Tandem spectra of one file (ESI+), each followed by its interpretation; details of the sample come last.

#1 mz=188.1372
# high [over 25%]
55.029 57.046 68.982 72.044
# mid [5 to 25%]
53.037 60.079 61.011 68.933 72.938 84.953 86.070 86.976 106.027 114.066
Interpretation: Ion C8H18N3O2+, likely [M+H]+ of C8H17N3O2; structure open. This scan alone may not settle the call. (p = 0.70). tR 51 s.
Fragment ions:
- m/z 114.066 C4H8N3O+ (loss of C4H10O)
- m/z 86.070 C3H8N3+ (loss of C5H10O2)
- m/z 72.044 C3H6NO+ (loss of C5H12N2O)
- m/z 60.079 C3H10N+ (loss of C5H8N2O2)
- m/z 57.046 C2H5N2+ (loss of C6H13NO2)
- m/z 55.029 C2H3N2+ (loss of C6H15NO2)
- m/z 53.037 C4H5+ (loss of C4H13N3O2)

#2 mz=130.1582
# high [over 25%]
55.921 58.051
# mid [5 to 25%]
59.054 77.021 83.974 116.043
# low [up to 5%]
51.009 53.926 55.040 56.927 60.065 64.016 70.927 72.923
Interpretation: Tentative composition C8H20N+. Some main peaks are unassigned, so the spectrum may be mixed. tR 54 s.

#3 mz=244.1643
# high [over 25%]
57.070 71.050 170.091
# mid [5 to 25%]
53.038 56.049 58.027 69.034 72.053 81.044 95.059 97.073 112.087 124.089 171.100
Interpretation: Tentative formulas, best first: C11H22N3O3+, score 0.10. Low-mass fragments fit 71.050 C4H7O+, 57.070 C4H9+, 56.049 C3H6N+. tR 64 s.

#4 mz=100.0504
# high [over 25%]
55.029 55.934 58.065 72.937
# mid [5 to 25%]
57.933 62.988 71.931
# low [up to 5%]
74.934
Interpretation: Tentative composition C3H6N3O+. Possibly formed in the source. Some main peaks are unassigned, so the spectrum may be mixed. tR 67 s.

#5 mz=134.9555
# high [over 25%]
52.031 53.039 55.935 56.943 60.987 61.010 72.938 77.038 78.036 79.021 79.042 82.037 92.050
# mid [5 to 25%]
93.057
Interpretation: Reads as iron adduct ion (FeC2H7OS+). (p = 0.97). tR 71 s.

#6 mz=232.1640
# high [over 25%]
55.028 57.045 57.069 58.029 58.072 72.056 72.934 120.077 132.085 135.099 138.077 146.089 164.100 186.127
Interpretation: Tentative formulas, best first: C10H22N3O3+, score 0.14. Low-mass fragments fit 58.029 C2H4NO+, 57.069 C4H9+, 57.045 C2H5N2+, 55.028 C2H3N2+. tR 73 s.

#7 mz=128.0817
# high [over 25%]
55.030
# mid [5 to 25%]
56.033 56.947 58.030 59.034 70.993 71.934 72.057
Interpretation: Ion C5H10N3O+, likely [M+H]+ of C5H9N3O; structure open. This scan alone may not settle the call. (p = 0.88). tR 76 s.
Fragment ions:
- m/z 55.030 C2H3N2+ (loss of C3H7NO)

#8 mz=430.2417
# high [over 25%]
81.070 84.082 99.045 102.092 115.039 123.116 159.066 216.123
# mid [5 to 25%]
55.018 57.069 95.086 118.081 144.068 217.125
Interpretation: Likely COC(=O)CCC(=O)OCCN1C(C)(C)CC(OC(=O)CCC(=O)OC)CC1(C)C (C21H35NO8, [M+H]+). (p = 0.73). tR 87 s.
Chance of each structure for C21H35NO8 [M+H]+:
- COC(=O)CCC(=O)OCCN1C(C)(C)CC(OC(=O)CCC(=O)OC)CC1(C)C 0.73
- not listed 0.27
Fragment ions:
- m/z 216.123 C10H18NO4+
- m/z 159.066 C7H11O4+ (piece *CCOC(=O)CCC(=O)OC)
- m/z 123.116 C9H15+
- m/z 115.039 C5H7O3+ (piece *C(=O)CCC(=O)OC)
- m/z 102.092 C5H12NO+
- m/z 99.045 C5H7O2+
- m/z 95.086 C7H11+
- m/z 84.082 C5H10N+ tetrahydropyridinium (piperidine type)
- m/z 81.070 C6H9+
- m/z 57.069 C4H9+
- m/z 55.018 C3H3O+

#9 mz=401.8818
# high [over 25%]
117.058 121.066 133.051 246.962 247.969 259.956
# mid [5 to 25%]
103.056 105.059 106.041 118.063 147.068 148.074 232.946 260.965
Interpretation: Low-mass fragments fit 121.066 C8H9O+. tR 87 s.

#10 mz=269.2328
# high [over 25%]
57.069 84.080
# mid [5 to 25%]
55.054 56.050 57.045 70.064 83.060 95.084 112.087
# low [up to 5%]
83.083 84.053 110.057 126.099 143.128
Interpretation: Tentative composition C14H29N4O+. (p = 0.64). tR 101 s.
Fragment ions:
- m/z 143.128 C6H15N4+ (loss of C8H14O)
- m/z 112.087 C5H10N3+ (loss of C9H19NO)
- m/z 84.080 C5H10N+ (loss of C9H19N3O)
- m/z 83.060 C4H7N2+ (loss of C10H22N2O)
- m/z 70.064 C4H8N+ (loss of C10H21N3O)
- m/z 57.069 C4H9+
- m/z 57.045 C2H5N2+
- m/z 56.050 C3H6N+
- m/z 55.054 C4H7+

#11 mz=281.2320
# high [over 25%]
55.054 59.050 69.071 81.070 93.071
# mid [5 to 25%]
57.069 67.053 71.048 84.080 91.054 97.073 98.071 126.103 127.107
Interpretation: Low-mass fragments fit 84.080 C5H10N+, 81.070 C6H9+, 69.071 C5H9+, 59.050 C3H7O+, 57.069 C4H9+, 55.054 C4H7+. tR 106 s.

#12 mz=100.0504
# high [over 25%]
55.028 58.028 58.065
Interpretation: Ion C3H6N3O+, likely [M+H]+ of C3H5N3O; structure open. (p = 0.97). tR 109 s.
Fragment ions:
- m/z 58.028 C2H4NO+ (loss of CH2N2)
- m/z 55.028 C2H3N2+ (loss of CH3NO)

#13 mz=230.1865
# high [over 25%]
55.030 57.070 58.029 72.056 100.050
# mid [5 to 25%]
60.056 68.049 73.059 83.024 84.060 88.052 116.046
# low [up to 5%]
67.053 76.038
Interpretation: Ion C11H24N3O2+, likely [M+H]+ of C11H23N3O2; structure open. (p = 0.76). tR 109 s.
Chance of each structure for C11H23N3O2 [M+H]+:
- octyl 2-(diaminomethylideneamino)acetate, CCCCCCCCOC(=O)CN=C(N)N 0.16
- not listed 0.84
Fragment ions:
- m/z 116.046 C3H6N3O2+ (loss of C8H18)
- m/z 100.050 C3H6N3O+ (loss of C8H18O)
- m/z 83.024 C3H3N2O+ (loss of C8H21NO)
- m/z 68.049 C4H6N+ (loss of C7H18N2O2)
- m/z 58.029 C2H4NO+ (loss of C9H20N2O)
- m/z 57.070 C4H9+ (loss of C7H15N3O2)
- m/z 55.030 C2H3N2+ (loss of C9H21NO2)

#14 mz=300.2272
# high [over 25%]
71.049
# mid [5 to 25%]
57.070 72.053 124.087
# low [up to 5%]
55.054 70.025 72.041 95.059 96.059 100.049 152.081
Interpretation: Tentative formulas, best first: C15H30N3O3+, score 0.15. Low-mass fragments fit 57.070 C4H9+. tR 124 s.

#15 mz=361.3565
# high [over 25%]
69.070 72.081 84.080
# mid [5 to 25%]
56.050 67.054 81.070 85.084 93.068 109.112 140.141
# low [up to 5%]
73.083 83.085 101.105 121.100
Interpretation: Ion C24H45N2+, likely [M+H]+ of C24H44N2; structure open. (p = 0.88). tR 129 s.
Fragment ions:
- m/z 121.100 C9H13+
- m/z 93.068 C7H9+
- m/z 84.080 C5H10N+
- m/z 83.085 C6H11+
- m/z 81.070 C6H9+
- m/z 72.081 C4H10N+
- m/z 69.070 C5H9+
- m/z 67.054 C5H7+
- m/z 56.050 C3H6N+

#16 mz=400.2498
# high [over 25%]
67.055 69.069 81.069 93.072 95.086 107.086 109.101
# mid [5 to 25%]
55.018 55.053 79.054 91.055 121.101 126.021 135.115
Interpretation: Ion C21H38NO4S+, likely [M+H]+ of C21H37NO4S; structure open. (p = 0.75). tR 144 s.
Fragment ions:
- m/z 135.115 C10H15+
- m/z 126.021 C2H8NO3S+
- m/z 121.101 C9H13+
- m/z 109.101 C8H13+
- m/z 107.086 C8H11+
- m/z 95.086 C7H11+
- m/z 91.055 C7H7+
- m/z 81.069 C6H9+
- m/z 79.054 C6H7+
- m/z 69.069 C5H9+
- m/z 67.055 C5H7+
- m/z 55.053 C4H7+
- m/z 55.018 C3H3O+

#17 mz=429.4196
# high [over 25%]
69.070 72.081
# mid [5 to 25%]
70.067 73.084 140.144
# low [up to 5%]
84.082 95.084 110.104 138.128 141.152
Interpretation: [M+H]+ of C29H52N2; best candidate, uncertain: CC(C)=CCNCCCCN(CC=C(C)C)CC1C(C)=CCC2C(C)(C)CCCC12C. (p = 0.69). tR 149 s.
Chance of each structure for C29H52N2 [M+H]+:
- CC(C)=CCNCCCCN(CC=C(C)C)CC1C(C)=CCC2C(C)(C)CCCC12C 0.69
- not listed 0.31
Fragment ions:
- m/z 140.144 C9H18N+
- m/z 72.081 C4H10N+
- m/z 69.070 C5H9+

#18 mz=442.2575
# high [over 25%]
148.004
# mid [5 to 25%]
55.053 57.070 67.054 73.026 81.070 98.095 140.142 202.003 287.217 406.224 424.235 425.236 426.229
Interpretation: Low-mass fragments fit 140.142 C9H18N+, 98.095 C6H12N+, 67.054 C5H7+, 57.070 C4H9+, 55.053 C4H7+. tR 154 s.

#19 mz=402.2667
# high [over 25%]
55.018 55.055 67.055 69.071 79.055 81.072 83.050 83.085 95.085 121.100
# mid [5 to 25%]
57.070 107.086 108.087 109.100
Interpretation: Tentative composition C21H40NO4S+. (p = 0.77). tR 155 s.
Fragment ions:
- m/z 121.100 C9H13+
- m/z 109.100 C8H13+
- m/z 107.086 C8H11+
- m/z 95.085 C7H11+
- m/z 83.085 C6H11+
- m/z 83.050 C5H7O+
- m/z 79.055 C6H7+
- m/z 69.071 C5H9+
- m/z 67.055 C5H7+
- m/z 57.070 C4H9+
- m/z 55.055 C4H7+
- m/z 55.018 C3H3O+

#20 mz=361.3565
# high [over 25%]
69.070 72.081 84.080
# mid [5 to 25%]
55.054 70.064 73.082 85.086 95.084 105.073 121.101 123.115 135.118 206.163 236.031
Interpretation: Ion C24H45N2+, likely [M+H]+ of C24H44N2; structure open. (p = 0.87). tR 156 s.
Fragment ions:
- m/z 135.118 C10H15+
- m/z 121.101 C9H13+
- m/z 95.084 C7H11+
- m/z 84.080 C5H10N+
- m/z 72.081 C4H10N+
- m/z 70.064 C4H8N+
- m/z 69.070 C5H9+
- m/z 55.054 C4H7+

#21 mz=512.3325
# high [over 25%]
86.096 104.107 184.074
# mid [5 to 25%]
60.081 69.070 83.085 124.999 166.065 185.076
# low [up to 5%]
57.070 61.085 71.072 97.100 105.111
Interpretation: Tentatively the lipid LPC 16:0;O (C24H50NO8P, [M+H]+). This scan alone may not settle the call. (p = 0.89). tR 174 s.
Fragment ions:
- m/z 166.065 C12H8N+
- m/z 124.999 C2H6O4P+
- m/z 104.107 C5H14NO+
- m/z 86.096 C5H12N+
- m/z 83.085 C6H11+
- m/z 69.070 C5H9+
- m/z 60.081 C3H10N+
- m/z 57.070 C4H9+

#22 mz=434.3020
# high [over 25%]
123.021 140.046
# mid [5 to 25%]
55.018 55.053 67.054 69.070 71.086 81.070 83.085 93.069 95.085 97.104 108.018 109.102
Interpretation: Tentative formulas, best first: C22H45NO5P+, score 0.63. The first would be C22H44NO5P as [M+H]+. If C22H45NO5P+: fragments: 140.046 C3H11NO3P+, 123.021 C3H8O3P+, 109.102 C8H13+, 95.085 C7H11+, 93.069 C7H9+, 83.085 C6H11+, 81.070 C6H9+, 71.086 C5H11+, 69.070 C5H9+, 67.054 C5H7+, 55.053 C4H7+, 55.018 C3H3O+. tR 194 s.

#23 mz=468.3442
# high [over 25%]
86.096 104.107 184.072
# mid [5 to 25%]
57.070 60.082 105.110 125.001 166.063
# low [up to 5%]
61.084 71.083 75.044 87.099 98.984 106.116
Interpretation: Probably LPC O-15:0, C23H50NO6P, as [M+H]+. (p = 0.72). tR 197 s.
Fragment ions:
- m/z 184.072 C5H15NO4P+
- m/z 166.063 C5H13NO3P+
- m/z 125.001 C2H6O4P+
- m/z 104.107 C5H14NO+
- m/z 86.096 C5H12N+
- m/z 75.044 C3H7O2+
- m/z 60.082 C3H10N+
- m/z 57.070 C4H9+

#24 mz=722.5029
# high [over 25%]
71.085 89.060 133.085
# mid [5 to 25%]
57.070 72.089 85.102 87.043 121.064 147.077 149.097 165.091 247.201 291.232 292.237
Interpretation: [M+NH4]+ of C37H68O12; a weak lead is CCCCCCCCCc1ccc(OCCOCCOCCOCCOCCOCCOCCOCCOCCOCCOCCO)cc1 or something close to it. (p = 0.52). tR 206 s.
Chance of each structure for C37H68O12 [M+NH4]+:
- CCCCCCCCCc1ccc(OCCOCCOCCOCCOCCOCCOCCOCCOCCOCCOCCO)cc1 0.37
- CCCCCCC(C)(C)c1ccc(OCCOCCOCCOCCOCCOCCOCCOCCOCCOCCOCCO)cc1 0.11
- CCC(C)CCC(CC)c1ccc(OCCOCCOCCOCCOCCOCCOCCOCCOCCOCCOCCO)cc1 0.06
- not listed 0.46
Fragment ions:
- m/z 291.232 C19H31O2+
- m/z 165.091 C10H13O2+
- m/z 149.097 C10H13O+
- m/z 133.085 C6H13O3+
- m/z 121.064 C8H9O+
- m/z 89.060 C4H9O2+
- m/z 87.043 C4H7O2+
- m/z 85.102 C6H13+
- m/z 71.085 C5H11+
- m/z 57.070 C4H9+

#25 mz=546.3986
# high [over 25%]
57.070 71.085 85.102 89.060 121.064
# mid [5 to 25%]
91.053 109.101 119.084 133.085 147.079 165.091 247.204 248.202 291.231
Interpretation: [M+NH4]+ of C29H52O8; best candidate, uncertain: CCCCCCCCCc1ccc(OCCOCCOCCOCCOCCOCCOCCO)cc1. (p = 0.52). tR 210 s.
Chance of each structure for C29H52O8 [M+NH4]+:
- CCCCCCCCCc1ccc(OCCOCCOCCOCCOCCOCCOCCO)cc1 0.52
- CCCCCCC(C)(C)c1ccc(OCCOCCOCCOCCOCCOCCOCCO)cc1 0.09
- CCC(C)CCC(CC)c1ccc(OCCOCCOCCOCCOCCOCCOCCO)cc1 0.04
- not listed 0.35
Fragment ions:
- m/z 291.231 C19H31O2+
- m/z 248.202 C16H26NO+
- m/z 247.204 C17H27O+
- m/z 165.091 C10H13O2+
- m/z 147.079 C10H11O+
- m/z 121.064 C8H9O+
- m/z 119.084 C9H11+
- m/z 109.101 C8H13+
- m/z 85.102 C6H13+
- m/z 71.085 C5H11+
- m/z 57.070 C4H9+

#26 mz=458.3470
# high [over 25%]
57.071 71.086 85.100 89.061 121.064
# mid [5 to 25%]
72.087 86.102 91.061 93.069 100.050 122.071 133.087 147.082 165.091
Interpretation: [M+NH4]+ of C25H44O6; a weak lead is CCCCCCCCCc1ccc(OCCOCCOCCOCCOCCO)cc1 or something close to it. (p = 0.52). tR 212 s.
Chance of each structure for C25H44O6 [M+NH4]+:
- CCCCCCCCCc1ccc(OCCOCCOCCOCCOCCO)cc1 0.38
- CCCCCCC(C)(C)c1ccc(OCCOCCOCCOCCOCCO)cc1 0.07
- not listed 0.55
Fragment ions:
- m/z 165.091 C10H13O2+
- m/z 147.082 C10H11O+
- m/z 121.064 C8H9O+
- m/z 93.069 C7H9+
- m/z 85.100 C6H13+
- m/z 71.086 C5H11+
- m/z 57.071 C4H9+

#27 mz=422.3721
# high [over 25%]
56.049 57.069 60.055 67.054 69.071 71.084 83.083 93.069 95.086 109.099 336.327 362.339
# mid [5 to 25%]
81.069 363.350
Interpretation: Tentative formulas, best first: C25H48N3O2+, score 0.79. The first would be C25H47N3O2 as [M+H]+. If C25H48N3O2+: main product ions: 362.339 C24H44NO+, 336.327 C22H42NO+, 95.086 C7H11+, 93.069 C7H9+, 81.069 C6H9+, 69.071 C5H9+, 67.054 C5H7+, 57.069 C4H9+, 56.049 C3H6N+. tR 216 s.

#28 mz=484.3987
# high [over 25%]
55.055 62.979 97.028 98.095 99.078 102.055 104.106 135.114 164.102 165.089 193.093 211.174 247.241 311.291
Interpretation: Tentative composition C28H54NO5+. (p = 0.60). tR 263 s.
Fragment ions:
- m/z 311.291 C20H39O2+ (loss of C8H15NO3)
- m/z 247.241 C18H31+
- m/z 104.106 C5H14NO+
- m/z 102.055 C4H8NO2+
- m/z 98.095 C6H12N+
- m/z 97.028 C5H5O2+
- m/z 55.055 C4H7+

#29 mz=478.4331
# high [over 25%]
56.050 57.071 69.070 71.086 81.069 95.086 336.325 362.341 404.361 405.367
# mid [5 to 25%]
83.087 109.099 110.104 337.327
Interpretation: Tentative formulas, best first: C29H56N3O2+, score 0.19. Low-mass fragments fit 95.086 C7H11+, 83.087 C6H11+, 71.086 C5H11+, 69.070 C5H9+, 57.071 C4H9+, 56.050 C3H6N+. tR 270 s.

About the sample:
Species named by the depositors: Marine sponges, algae and tunicates
Study design: The study prioritised one sponge extract containing a new alkaloid family.
Preparation in this study: Ethanol extracts partitioned with n-BuOH, analysed by UPLC-QTOF-MS/MS (Agilent 6545); pure compounds run as authentic standards.
Method: UPLC-QTOF MS/MS, Agilent 6545
Extract: n-BuOH partition of EtOH extract
Material: marine sponge n-BuOH extract
Title: Marine Specimens Lab
